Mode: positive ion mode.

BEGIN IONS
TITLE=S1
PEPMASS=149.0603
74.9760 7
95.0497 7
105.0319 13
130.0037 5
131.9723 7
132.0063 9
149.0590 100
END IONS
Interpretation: Best ion formula, uncertain: C9H9O2+. Observed at 177 s.

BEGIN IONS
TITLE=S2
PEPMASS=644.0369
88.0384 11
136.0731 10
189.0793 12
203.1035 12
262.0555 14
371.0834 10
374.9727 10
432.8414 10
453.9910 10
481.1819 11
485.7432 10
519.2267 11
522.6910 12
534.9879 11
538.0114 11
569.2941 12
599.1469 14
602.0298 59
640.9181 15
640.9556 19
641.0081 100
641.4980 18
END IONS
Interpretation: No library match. No formula scored well. Neutral losses: C2H2O to 602.0298. Low-mass fragments fit 88.0384 C3H6NO2+. Observed at 179 s.

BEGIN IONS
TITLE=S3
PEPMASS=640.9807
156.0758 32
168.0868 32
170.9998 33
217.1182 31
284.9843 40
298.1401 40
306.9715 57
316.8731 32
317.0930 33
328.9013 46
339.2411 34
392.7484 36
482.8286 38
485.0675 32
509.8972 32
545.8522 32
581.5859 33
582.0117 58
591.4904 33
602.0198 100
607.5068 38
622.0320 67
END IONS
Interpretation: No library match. No formula scored well. Neutral losses: C12H20O10 to 316.8731. Observed at 184 s.

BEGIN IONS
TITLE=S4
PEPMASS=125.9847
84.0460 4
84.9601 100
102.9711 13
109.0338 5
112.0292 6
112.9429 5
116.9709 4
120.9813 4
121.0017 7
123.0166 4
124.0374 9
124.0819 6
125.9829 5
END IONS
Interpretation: Likely calcium adduct ion: CaC3H4NO2+. Observed at 200 s.

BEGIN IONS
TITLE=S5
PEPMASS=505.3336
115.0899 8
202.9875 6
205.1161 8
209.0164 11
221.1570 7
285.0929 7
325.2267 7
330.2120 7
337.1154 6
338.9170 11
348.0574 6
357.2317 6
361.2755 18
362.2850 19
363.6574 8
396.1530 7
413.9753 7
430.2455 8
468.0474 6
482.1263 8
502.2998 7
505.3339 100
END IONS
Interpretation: Best ion formula, uncertain: C24H50NaO9+. Another ion of the same compound would help confirm this. Observed at 253 s.

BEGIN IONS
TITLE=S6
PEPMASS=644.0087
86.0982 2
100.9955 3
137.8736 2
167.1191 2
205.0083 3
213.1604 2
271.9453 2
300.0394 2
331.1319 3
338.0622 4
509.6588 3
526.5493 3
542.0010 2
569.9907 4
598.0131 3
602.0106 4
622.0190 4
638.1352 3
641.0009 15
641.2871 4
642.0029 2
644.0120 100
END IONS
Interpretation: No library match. No formula scored well. Low-mass fragments fit 167.1191 C9H15N2O+. Observed at 263 s.

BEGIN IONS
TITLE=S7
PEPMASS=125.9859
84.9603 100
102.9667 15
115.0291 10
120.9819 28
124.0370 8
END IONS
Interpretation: Likely inorganic or metal-containing ion. Observed at 266 s.

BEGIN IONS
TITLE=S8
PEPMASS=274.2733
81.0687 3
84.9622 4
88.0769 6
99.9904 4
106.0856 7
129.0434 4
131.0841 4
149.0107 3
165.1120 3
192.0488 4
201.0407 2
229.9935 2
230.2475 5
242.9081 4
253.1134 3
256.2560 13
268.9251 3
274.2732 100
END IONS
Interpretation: Best ion formula, uncertain: C16H36NO2+. Observed at 273 s.

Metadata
MS platform: impact
Sample: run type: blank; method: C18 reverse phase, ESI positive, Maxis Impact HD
Study: Malawi Legume Study
